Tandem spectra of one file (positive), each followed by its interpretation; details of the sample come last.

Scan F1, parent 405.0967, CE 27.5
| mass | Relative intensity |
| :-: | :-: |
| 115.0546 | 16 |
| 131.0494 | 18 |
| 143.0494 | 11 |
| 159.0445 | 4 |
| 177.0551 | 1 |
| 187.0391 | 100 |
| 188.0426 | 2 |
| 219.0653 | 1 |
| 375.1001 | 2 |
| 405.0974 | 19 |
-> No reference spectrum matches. Tentative formulas, best first: C23H17O7+, score 0.84. Under C23H17O7+: fragment formulas: 187.0391 C11H7O3+, 159.0445 C10H7O2+, 143.0494 C10H7O+, 131.0494 C9H7O+, 115.0546 C9H7+.

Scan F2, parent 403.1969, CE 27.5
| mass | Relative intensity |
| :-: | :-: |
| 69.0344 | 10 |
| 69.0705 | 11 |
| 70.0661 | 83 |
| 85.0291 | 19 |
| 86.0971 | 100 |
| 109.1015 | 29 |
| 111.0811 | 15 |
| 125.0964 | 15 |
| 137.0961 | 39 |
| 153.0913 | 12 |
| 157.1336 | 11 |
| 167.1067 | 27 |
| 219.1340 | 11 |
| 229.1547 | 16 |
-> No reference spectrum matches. Formula: undetermined. Low-mass fragments fit 157.1336 C8H17N2O+, 153.0913 C9H13O2+, 137.0961 C9H13O+, 125.0964 C8H13O+, 111.0811 C7H11O+, 109.1015 C8H13+, 86.0971 C5H12N+, 85.0291 C4H5O2+, 69.0705 C5H9+. Possible markers: 86.0971 (leucine or isoleucine immonium).

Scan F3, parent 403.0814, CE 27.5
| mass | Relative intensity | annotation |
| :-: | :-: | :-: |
| 191.0341 | 24 | C10H7O4+ |
| 215.0857 | 34 | C17H11+ |
| 231.0809 | 12 | C17H11O+ |
| 243.0804 | 12 | C18H11O+ |
| 271.0755 | 30 | C19H11O2+ |
| 287.0703 | 32 | C19H11O3+ |
| 315.0651 | 62 | C20H11O4+ (C3H4O3 lost) |
| 331.0594 | 11 |  |
| 342.0520 | 19 |  |
| 343.0602 | 46 | C21H11O5+ (C2H4O2 lost) |
| 347.0920 | 13 | C21H15O5+ (C2O2 lost) |
| 357.0762 | 13 | C22H13O5+ (CH2O2 lost) |
| 375.0863 | 100 | C22H15O6+ (CO lost) |
| 403.0805 | 28 | precursor |
-> Likely formula C23H14O7 ([M+H]+, ion C23H15O7+). Estimated probability 0.84.
Candidates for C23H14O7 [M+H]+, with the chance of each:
  COc1c2c(cc3occc13)OC(=O)C1C3C(=O)Oc4cc5occc5cc4C3C21 (in silico), p=0.13
  something else, p=0.87

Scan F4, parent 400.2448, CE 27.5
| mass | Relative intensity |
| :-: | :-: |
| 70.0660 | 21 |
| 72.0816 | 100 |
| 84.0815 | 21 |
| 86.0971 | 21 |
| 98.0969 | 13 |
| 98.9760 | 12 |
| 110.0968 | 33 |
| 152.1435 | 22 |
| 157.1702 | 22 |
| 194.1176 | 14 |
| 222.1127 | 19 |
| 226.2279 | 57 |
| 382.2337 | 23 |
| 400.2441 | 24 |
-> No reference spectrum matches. Formula: undetermined. Mass differences fit H2O to 382.2337. Low-mass fragments fit 157.1702 C9H21N2+, 152.1435 C10H18N+, 110.0968 C7H12N+, 98.0969 C6H12N+, 86.0971 C5H12N+. Possible markers: 86.0971 (leucine or isoleucine immonium).

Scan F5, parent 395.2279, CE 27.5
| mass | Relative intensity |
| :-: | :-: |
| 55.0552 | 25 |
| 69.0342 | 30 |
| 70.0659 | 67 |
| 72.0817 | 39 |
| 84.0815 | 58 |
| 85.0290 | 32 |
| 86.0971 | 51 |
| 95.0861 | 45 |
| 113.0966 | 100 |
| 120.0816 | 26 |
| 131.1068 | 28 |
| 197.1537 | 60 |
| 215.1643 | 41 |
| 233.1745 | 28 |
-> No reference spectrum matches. Formula: undetermined. Mass differences fit C6H10O5 to 233.1745, C6H12O6 to 215.1643. Low-mass fragments fit 131.1068 C7H15O2+, 113.0966 C7H13O+, 95.0861 C7H11+, 86.0971 C5H12N+, 85.0290 C4H5O2+, 84.0815 C5H10N+. Possible markers: 86.0971 (leucine or isoleucine immonium), 84.0815 (lysine or pipecolate immonium).

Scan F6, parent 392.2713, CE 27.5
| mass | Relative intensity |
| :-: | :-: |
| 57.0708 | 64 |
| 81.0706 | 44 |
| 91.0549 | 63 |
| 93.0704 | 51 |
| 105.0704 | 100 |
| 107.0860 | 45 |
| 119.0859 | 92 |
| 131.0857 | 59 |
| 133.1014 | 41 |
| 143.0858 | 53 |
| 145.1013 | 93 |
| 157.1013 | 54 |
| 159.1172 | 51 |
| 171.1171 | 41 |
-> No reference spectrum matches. Tentative formulas, best first: C24H39ClNO+, score 0.10. Low-mass fragments fit 171.1171 C13H15+, 159.1172 C12H15+, 157.1013 C12H13+, 145.1013 C11H13+, 143.0858 C11H11+, 133.1014 C10H13+, 131.0857 C10H11+, 119.0859 C9H11+, 107.0860 C8H11+, 105.0704 C8H9+, 93.0704 C7H9+, 91.0549 C7H7+. Possible markers: 91.0549 (benzyl or tropylium).

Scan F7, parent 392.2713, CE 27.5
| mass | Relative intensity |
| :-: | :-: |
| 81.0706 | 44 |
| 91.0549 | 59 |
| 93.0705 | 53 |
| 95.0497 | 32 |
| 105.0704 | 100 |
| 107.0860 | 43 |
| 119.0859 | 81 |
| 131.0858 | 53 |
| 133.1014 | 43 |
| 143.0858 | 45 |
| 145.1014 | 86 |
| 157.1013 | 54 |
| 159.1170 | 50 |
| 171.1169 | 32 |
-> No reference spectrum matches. Tentative formulas, best first: C24H39ClNO+, score 0.17. Low-mass fragments fit 171.1169 C13H15+, 159.1170 C12H15+, 157.1013 C12H13+, 145.1014 C11H13+, 143.0858 C11H11+, 133.1014 C10H13+, 131.0858 C10H11+, 119.0859 C9H11+, 107.0860 C8H11+, 105.0704 C8H9+, 95.0497 C6H7O+, 93.0705 C7H9+, 91.0549 C7H7+. Possible markers: 91.0549 (benzyl or tropylium).

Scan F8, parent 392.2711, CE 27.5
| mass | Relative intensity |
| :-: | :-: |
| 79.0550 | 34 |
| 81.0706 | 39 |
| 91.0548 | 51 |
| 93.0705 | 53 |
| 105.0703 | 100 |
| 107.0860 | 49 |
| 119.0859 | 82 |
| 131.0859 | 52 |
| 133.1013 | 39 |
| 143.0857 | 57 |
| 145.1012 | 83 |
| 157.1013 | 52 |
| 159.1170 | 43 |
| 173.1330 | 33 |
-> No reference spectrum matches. Formula: undetermined. Low-mass fragments fit 173.1330 C13H17+, 159.1170 C12H15+, 157.1013 C12H13+, 145.1012 C11H13+, 143.0857 C11H11+, 133.1013 C10H13+, 131.0859 C10H11+, 119.0859 C9H11+, 107.0860 C8H11+, 105.0703 C8H9+, 93.0705 C7H9+, 91.0548 C7H7+. Possible markers: 91.0548 (benzyl or tropylium).

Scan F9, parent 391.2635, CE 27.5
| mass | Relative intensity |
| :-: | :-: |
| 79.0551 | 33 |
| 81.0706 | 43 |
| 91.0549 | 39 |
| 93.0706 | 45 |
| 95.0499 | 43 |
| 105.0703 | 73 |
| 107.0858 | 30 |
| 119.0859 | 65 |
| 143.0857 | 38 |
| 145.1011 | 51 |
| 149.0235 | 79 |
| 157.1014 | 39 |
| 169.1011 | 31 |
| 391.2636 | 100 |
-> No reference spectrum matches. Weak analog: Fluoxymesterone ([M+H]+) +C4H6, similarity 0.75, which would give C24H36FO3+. Formula: undetermined. Low-mass fragments fit 169.1011 C13H13+, 157.1014 C12H13+, 145.1011 C11H13+, 143.0857 C11H11+, 119.0859 C9H11+, 107.0858 C8H11+, 105.0703 C8H9+, 95.0499 C6H7O+, 93.0706 C7H9+, 91.0549 C7H7+. Possible markers: 91.0549 (benzyl or tropylium).

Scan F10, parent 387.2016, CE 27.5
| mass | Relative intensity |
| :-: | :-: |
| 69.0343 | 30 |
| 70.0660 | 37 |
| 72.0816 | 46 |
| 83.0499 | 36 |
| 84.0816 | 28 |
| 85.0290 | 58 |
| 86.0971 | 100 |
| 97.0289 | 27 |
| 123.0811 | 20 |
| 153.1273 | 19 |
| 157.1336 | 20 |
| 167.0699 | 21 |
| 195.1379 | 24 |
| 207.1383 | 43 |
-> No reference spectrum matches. Formula: undetermined. Mass differences fit C6H12O6 to 207.1383. Low-mass fragments fit 157.1336 C8H17N2O+, 153.1273 C10H17O+, 123.0811 C8H11O+, 97.0289 C5H5O2+, 86.0971 C5H12N+, 85.0290 C4H5O2+. Possible markers: 86.0971 (leucine or isoleucine immonium).

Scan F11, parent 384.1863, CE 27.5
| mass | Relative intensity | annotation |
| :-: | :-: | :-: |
| 69.0343 | 35 | C4H5O+ |
| 81.0343 | 27 | C5H5O+ |
| 85.0291 | 92 | C4H5O2+ |
| 87.0083 | 49 | C3H3O3+ |
| 97.0288 | 36 | C5H5O2+ |
| 105.0187 | 79 | C3H5O4+ |
| 109.0287 | 30 | C6H5O2+ |
| 127.0392 | 77 | C6H7O3+ |
| 145.0497 | 28 | C6H9O4+ |
| 164.1072 | 26 | C10H14NO+ |
| 187.0390 | 33 | C11H7O3+ |
| 231.0498 | 33 |  |
| 299.0557 | 22 |  |
| 300.0586 | 100 |  |
-> Ion formula C15H30NO10+; adduct and structure open. Estimated probability 0.99.

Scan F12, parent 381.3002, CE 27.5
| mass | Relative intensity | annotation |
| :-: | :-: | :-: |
| 67.0551 | 86 | C5H7+ |
| 79.0550 | 38 | C6H7+ |
| 81.0706 | 90 | C6H9+ |
| 91.0549 | 20 | C7H7+ |
| 93.0705 | 55 | C7H9+ |
| 95.0862 | 76 | C7H11+ |
| 105.0705 | 18 | C8H9+ |
| 107.0860 | 34 | C8H11+ |
| 109.1016 | 39 | C8H13+ |
| 121.1015 | 30 | C9H13+ |
| 123.1173 | 20 | C9H15+ |
| 135.1170 | 22 | C10H15+ |
| 289.2528 | 100 | C20H33O+ (C3H8O3 lost) |
| 381.3010 | 19 | precursor |
-> Likely formula C23H40O4 ([M+H]+, ion C23H41O4+). Likely class: Glycerolipids. Estimated probability 0.97.

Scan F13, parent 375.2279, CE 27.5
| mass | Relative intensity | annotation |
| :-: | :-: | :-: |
| 55.0188 | 5 | C3H3O+ |
| 58.0661 | 23 | C3H8N+ |
| 72.0816 | 18 | C4H10N+ |
| 84.0451 | 4 | C4H6NO+ |
| 91.0548 | 4 | C7H7+ |
| 100.1126 | 40 | C6H14N+ |
| 117.1391 | 5 | C6H17N2+ |
| 126.0916 | 13 | C7H12NO+ |
| 133.0650 | 4 | C9H9O+ |
| 143.1181 | 4 | C7H15N2O+ |
| 213.0911 | 4 | C14H13O2+ |
| 217.0861 | 18 | C13H13O3+ |
| 259.0964 | 6 | C15H15O4+ |
| 375.2283 | 100 | precursor |
-> Likely formula C21H30N2O4 ([M+H]+, ion C21H31N2O4+). Estimated probability 0.83.

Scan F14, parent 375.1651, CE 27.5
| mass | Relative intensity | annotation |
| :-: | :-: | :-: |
| 67.0550 | 23 | C5H7+ |
| 69.0344 | 79 | C4H5O+ |
| 81.0343 | 25 | C5H5O+ |
| 81.0706 | 17 | C6H9+ |
| 83.0498 | 18 | C5H7O+ |
| 85.0655 | 29 | C5H9O+ |
| 93.0706 | 15 | C7H9+ |
| 95.0861 | 19 | C7H11+ |
| 97.0289 | 26 | C5H5O2+ |
| 109.1016 | 32 | C8H13+ |
| 123.0444 | 35 | C7H7O2+ |
| 125.0964 | 100 | C8H13O+ |
| 193.1224 | 17 | C12H17O2+ |
| 211.1331 | 28 | C12H19O3+ |
-> Likely formula C17H26O9 ([M+H]+, ion C17H27O9+). Estimated probability 0.85.

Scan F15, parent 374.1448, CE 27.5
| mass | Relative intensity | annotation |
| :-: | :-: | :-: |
| 57.0344 | 3 |  |
| 69.0344 | 14 | C4H5O+ |
| 81.0342 | 11 | C5H5O+ |
| 85.0291 | 42 | C4H5O2+ |
| 87.0084 | 20 | C3H3O3+ |
| 91.0549 | 100 | C7H7+ |
| 97.0290 | 14 | C5H5O2+ |
| 99.0446 | 5 | C5H7O2+ |
| 105.0187 | 24 | C3H5O4+ |
| 109.0288 | 12 | C6H5O2+ |
| 127.0392 | 28 | C6H7O3+ |
| 145.0496 | 14 | C6H9O4+ |
| 159.0289 | 5 | C6H7O5+ |
| 231.0502 | 6 | C9H11O7+ |
-> [M+NH4]+ of C16H20O9; a weak lead is O=C(O)CC(=O)OCC1OC(OCc2ccccc2)C(O)C(O)C1O or something close to it. Likely class: Organooxygen compounds. Estimated probability 0.56.
Candidates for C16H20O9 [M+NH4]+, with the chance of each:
  O=C(O)CC(=O)OCC1OC(OCc2ccccc2)C(O)C(O)C1O, p=0.56
  something else, p=0.44

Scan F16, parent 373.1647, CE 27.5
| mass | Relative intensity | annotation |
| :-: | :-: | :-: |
| 57.0708 | 69 | C4H9+ |
| 85.0655 | 54 | C5H9O+ |
| 131.0491 | 16 | C9H7O+ |
| 147.0443 | 33 | C9H7O2+ |
| 159.0442 | 30 | C10H7O2+ |
| 187.0392 | 21 | C11H7O3+ |
| 203.0342 | 79 | C11H7O4+ |
| 215.0340 | 100 | C12H7O4+ |
| 216.0423 | 15 | C12H8O4+• |
| 229.0858 | 14 | C14H13O3+ |
| 233.0446 | 14 | C12H9O5+ |
| 255.0623 | 16 |  |
| 271.0975 | 45 | C16H15O4+ |
| 345.0763 | 54 |  |
-> Likely formula C21H24O6 ([M+H]+, ion C21H25O6+). Estimated probability 0.72.
Candidates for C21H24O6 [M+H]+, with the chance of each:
  Isovaleryl alkannin, CC(C)=CCC(OC(=O)CC(C)C)C1=CC(=O)c2c(O)ccc(O)c2C1=O, p=0.30
  CCC(C)C(=O)OC(CC=C(C)C)C1=CC(=O)c2c(O)ccc(O)c2C1=O, p=0.10
  CCCCC(=O)OC(CC=C(C)C)c1cc(O)c2c(c1O)C(=O)C=CC2=O, p=0.05
  something else, p=0.55

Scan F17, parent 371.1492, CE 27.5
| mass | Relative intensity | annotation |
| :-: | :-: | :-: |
| 55.0551 | 14 | C4H7+ |
| 81.0705 | 4 | C6H9+ |
| 83.0499 | 100 | C5H7O+ |
| 111.0441 | 4 |  |
| 131.0492 | 4 |  |
| 147.0440 | 8 | C9H7O2+ |
| 159.0444 | 5 | C10H7O2+ |
| 203.0338 | 29 | C11H7O4+ |
| 215.0343 | 14 | C12H7O4+ |
| 216.0406 | 5 |  |
| 229.0863 | 5 | C14H13O3+ |
| 255.0661 | 11 | C15H11O4+ |
| 271.0968 | 18 | C16H15O4+ |
| 273.0760 | 7 | C15H13O5+ (C6H10O lost) |
-> Likely formula C21H22O6 ([M+H]+, ion C21H23O6+). Estimated probability 0.87.
Candidates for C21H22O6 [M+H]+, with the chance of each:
  CC(C)=CCC(OC(=O)C=C(C)C)C1=CC(=O)c2c(O)ccc(O)c2C1=O, p=0.13
  something else, p=0.87

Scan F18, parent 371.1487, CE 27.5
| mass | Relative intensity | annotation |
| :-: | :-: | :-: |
| 55.0552 | 14 | C4H7+ |
| 69.8860 | 5 |  |
| 83.0499 | 100 | C5H7O+ |
| 137.0599 | 8 | C8H9O2+ |
| 167.0706 | 5 | C9H11O3+ |
| 203.0342 | 8 | C11H7O4+ |
| 213.0547 | 7 | C13H9O3+ |
| 229.0857 | 5 | C14H13O3+ |
| 255.0648 | 5 | C15H11O4+ |
| 299.0551 | 7 | C16H11O6+ (C5H12 lost) |
| 311.0918 | 7 | C18H15O5+ (C3H8O lost) |
| 311.1278 | 20 | C19H19O4+ (C2H4O2 lost) |
| 353.1016 | 14 |  |
| 353.1400 | 5 | C21H21O5+ (H2O lost) |
-> Likely formula C21H22O6 ([M+H]+, ion C21H23O6+). Estimated probability 0.84.
Candidates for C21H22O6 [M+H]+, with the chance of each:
  CC(C)=CCC(OC(=O)C=C(C)C)C1=CC(=O)c2c(O)ccc(O)c2C1=O, p=0.44
  CC(C)=CC(=O)CC(C)=CCC(O)C1=CC(=O)c2c(O)ccc(O)c2C1=O, p=0.17
  CC(C)=CCC(O)C1=CC(=O)c2c(O)ccc(OC(=O)C=C(C)C)c2C1=O, p=0.07
  CC=C(C)C(=O)C1C(OC(C)=O)c2c(ccc3ccc(=O)oc23)OC1(C)C, p=0.07
  something else, p=0.25

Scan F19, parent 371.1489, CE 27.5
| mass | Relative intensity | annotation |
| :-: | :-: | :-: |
| 55.0552 | 14 | C4H7+ |
| 83.0499 | 100 | C5H7O+ |
| 131.0491 | 3 |  |
| 147.0445 | 8 | C9H7O2+ |
| 159.0448 | 3 |  |
| 187.0396 | 6 | C11H7O3+ |
| 203.0341 | 27 | C11H7O4+ |
| 215.0342 | 17 | C12H7O4+ |
| 216.0416 | 8 |  |
| 229.0862 | 5 | C14H13O3+ |
| 255.0652 | 9 | C15H11O4+ |
| 271.0962 | 24 | C16H15O4+ |
| 273.0764 | 7 | C15H13O5+ (C6H10O lost) |
| 371.1501 | 3 | precursor |
-> Likely formula C21H22O6 ([M+H]+, ion C21H23O6+). Estimated probability 0.87.
Candidates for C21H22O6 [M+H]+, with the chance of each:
  CC(C)=CCC(OC(=O)C=C(C)C)C1=CC(=O)c2c(O)ccc(O)c2C1=O, p=0.13
  something else, p=0.87

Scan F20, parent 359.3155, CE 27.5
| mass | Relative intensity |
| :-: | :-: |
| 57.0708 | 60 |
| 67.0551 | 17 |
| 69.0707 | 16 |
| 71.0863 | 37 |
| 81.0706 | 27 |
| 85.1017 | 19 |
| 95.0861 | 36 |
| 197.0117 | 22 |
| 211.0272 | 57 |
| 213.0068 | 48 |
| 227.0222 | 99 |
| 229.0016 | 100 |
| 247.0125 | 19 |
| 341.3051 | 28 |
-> Ion formula C21H43O4+; adduct and structure open.

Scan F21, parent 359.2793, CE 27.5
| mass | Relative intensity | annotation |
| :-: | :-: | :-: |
| 55.0552 | 23 | C4H7+ |
| 67.0551 | 28 | C5H7+ |
| 69.0707 | 47 | C5H9+ |
| 81.0706 | 100 | C6H9+ |
| 93.0704 | 39 | C7H9+ |
| 95.0861 | 87 | C7H11+ |
| 97.1017 | 19 | C7H13+ |
| 107.0859 | 47 | C8H11+ |
| 109.1015 | 28 | C8H13+ |
| 111.0811 | 27 | C7H11O+ |
| 121.1015 | 31 | C9H13+ |
| 123.1171 | 60 | C9H15+ |
| 149.1326 | 40 | C11H17+ |
| 305.2469 | 39 |  |
-> Likely formula C20H38O5 ([M+H]+, ion C20H39O5+). Estimated probability 0.73.

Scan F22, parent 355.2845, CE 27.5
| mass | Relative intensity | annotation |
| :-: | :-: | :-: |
| 55.0552 | 30 | C4H7+ |
| 67.0551 | 78 | C5H7+ |
| 69.0707 | 31 | C5H9+ |
| 79.0549 | 24 | C6H7+ |
| 81.0706 | 100 | C6H9+ |
| 83.0863 | 24 | C6H11+ |
| 93.0705 | 27 | C7H9+ |
| 95.0861 | 78 | C7H11+ |
| 107.0861 | 25 | C8H11+ |
| 109.1016 | 41 | C8H13+ |
| 121.1015 | 33 | C9H13+ |
| 245.2266 | 50 | C18H29+ |
| 263.2372 | 50 | C18H31O+ (C3H8O3 lost) |
| 337.2742 | 29 | C21H37O3+ (H2O lost) |
-> Likely formula C21H38O4 ([M+H]+, ion C21H39O4+). Estimated probability 0.97.

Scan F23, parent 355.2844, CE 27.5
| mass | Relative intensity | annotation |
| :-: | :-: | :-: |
| 55.0551 | 38 | C4H7+ |
| 67.0551 | 81 | C5H7+ |
| 69.0707 | 49 | C5H9+ |
| 79.0549 | 30 | C6H7+ |
| 81.0706 | 100 | C6H9+ |
| 83.0862 | 33 | C6H11+ |
| 93.0705 | 38 | C7H9+ |
| 95.0862 | 100 | C7H11+ |
| 107.0861 | 27 | C8H11+ |
| 109.1017 | 50 | C8H13+ |
| 121.1015 | 35 | C9H13+ |
| 245.2266 | 54 | C18H29+ |
| 263.2372 | 48 | C18H31O+ (C3H8O3 lost) |
| 337.2740 | 31 | C21H37O3+ (H2O lost) |
-> Likely formula C21H38O4 ([M+H]+, ion C21H39O4+). Estimated probability 0.97.

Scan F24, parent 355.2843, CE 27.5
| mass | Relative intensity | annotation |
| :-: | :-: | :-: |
| 55.0551 | 43 | C4H7+ |
| 67.0551 | 83 | C5H7+ |
| 69.0707 | 56 | C5H9+ |
| 81.0706 | 100 | C6H9+ |
| 83.0862 | 41 | C6H11+ |
| 93.0704 | 33 | C7H9+ |
| 95.0861 | 91 | C7H11+ |
| 107.0859 | 32 | C8H11+ |
| 109.1016 | 41 | C8H13+ |
| 121.1016 | 31 | C9H13+ |
| 245.2263 | 52 | C18H29+ |
| 263.2373 | 55 | C18H31O+ (C3H8O3 lost) |
| 337.2741 | 30 | C21H37O3+ (H2O lost) |
| 355.2853 | 85 | precursor |
-> Ion formula C21H39O4+; adduct and structure open. Estimated probability 1.00.

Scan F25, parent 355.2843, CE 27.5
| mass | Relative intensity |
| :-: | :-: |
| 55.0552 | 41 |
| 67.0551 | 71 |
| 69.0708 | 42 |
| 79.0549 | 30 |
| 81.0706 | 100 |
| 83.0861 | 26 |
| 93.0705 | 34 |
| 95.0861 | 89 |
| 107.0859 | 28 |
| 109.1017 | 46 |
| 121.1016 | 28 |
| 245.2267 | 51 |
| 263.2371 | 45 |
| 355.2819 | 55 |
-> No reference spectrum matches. Formula: undetermined. Low-mass fragments fit 121.1016 C9H13+, 109.1017 C8H13+, 107.0859 C8H11+, 95.0861 C7H11+, 93.0705 C7H9+, 83.0861 C6H11+, 79.0549 C6H7+.

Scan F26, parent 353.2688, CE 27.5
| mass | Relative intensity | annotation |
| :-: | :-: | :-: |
| 67.0551 | 88 | C5H7+ |
| 79.0550 | 34 | C6H7+ |
| 81.0707 | 86 | C6H9+ |
| 91.0547 | 20 | C7H7+ |
| 93.0705 | 55 | C7H9+ |
| 95.0861 | 75 | C7H11+ |
| 107.0859 | 28 | C8H11+ |
| 109.1015 | 39 | C8H13+ |
| 121.1014 | 35 | C9H13+ |
| 131.0856 | 19 | C10H11+ |
| 135.1170 | 25 | C10H15+ |
| 243.2121 | 24 | C18H27+ |
| 261.2214 | 100 | C18H29O+ (C3H8O3 lost) |
| 353.2685 | 20 | precursor |
-> Tentatively the lipid MG 18:3 (C21H36O4, [M+H]+). Estimated probability 0.57.

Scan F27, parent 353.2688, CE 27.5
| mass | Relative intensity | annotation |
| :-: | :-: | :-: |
| 67.0551 | 99 | C5H7+ |
| 79.0549 | 53 | C6H7+ |
| 81.0706 | 89 | C6H9+ |
| 91.0549 | 23 | C7H7+ |
| 93.0705 | 61 | C7H9+ |
| 95.0861 | 61 | C7H11+ |
| 107.0861 | 37 | C8H11+ |
| 109.1017 | 32 | C8H13+ |
| 121.1014 | 26 | C9H13+ |
| 131.0858 | 20 | C10H11+ |
| 135.1169 | 24 | C10H15+ |
| 243.2110 | 21 | C18H27+ |
| 261.2215 | 100 | C18H29O+ (C3H8O3 lost) |
| 353.2693 | 22 | precursor |
-> Tentatively the lipid MG 18:3 (C21H36O4, [M+H]+). Estimated probability 0.57.

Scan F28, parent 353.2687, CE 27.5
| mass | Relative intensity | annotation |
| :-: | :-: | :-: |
| 67.0551 | 97 | C5H7+ |
| 79.0549 | 41 | C6H7+ |
| 81.0706 | 100 | C6H9+ |
| 91.0548 | 22 | C7H7+ |
| 93.0705 | 52 | C7H9+ |
| 95.0862 | 77 | C7H11+ |
| 107.0860 | 37 | C8H11+ |
| 109.1017 | 42 | C8H13+ |
| 121.1014 | 31 | C9H13+ |
| 131.0859 | 21 | C10H11+ |
| 135.1169 | 27 | C10H15+ |
| 243.2111 | 23 | C18H27+ |
| 261.2214 | 93 | C18H29O+ (C3H8O3 lost) |
| 353.2699 | 20 | precursor |
-> Tentatively the lipid MG 18:3 (C21H36O4, [M+H]+). Estimated probability 0.57.

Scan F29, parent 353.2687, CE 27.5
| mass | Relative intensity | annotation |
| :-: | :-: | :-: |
| 67.0551 | 68 | C5H7+ |
| 79.0550 | 27 | C6H7+ |
| 81.0706 | 80 | C6H9+ |
| 93.0705 | 48 | C7H9+ |
| 95.0861 | 54 | C7H11+ |
| 107.0861 | 31 | C8H11+ |
| 109.1016 | 29 | C8H13+ |
| 121.1016 | 28 | C9H13+ |
| 123.1173 | 22 | C9H15+ |
| 135.1171 | 27 | C10H15+ |
| 149.1328 | 20 | C11H17+ |
| 243.2112 | 23 | C18H27+ |
| 261.2216 | 100 | C18H29O+ (C3H8O3 lost) |
| 353.2685 | 23 | precursor |
-> Tentatively the lipid MG 18:3 (C21H36O4, [M+H]+). Estimated probability 0.57.

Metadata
Study organism: Ficus carica
MS platform: Q Exactive
Dataset: Reference metabolome of Ficus carica, several tissues, redundant spectra removed
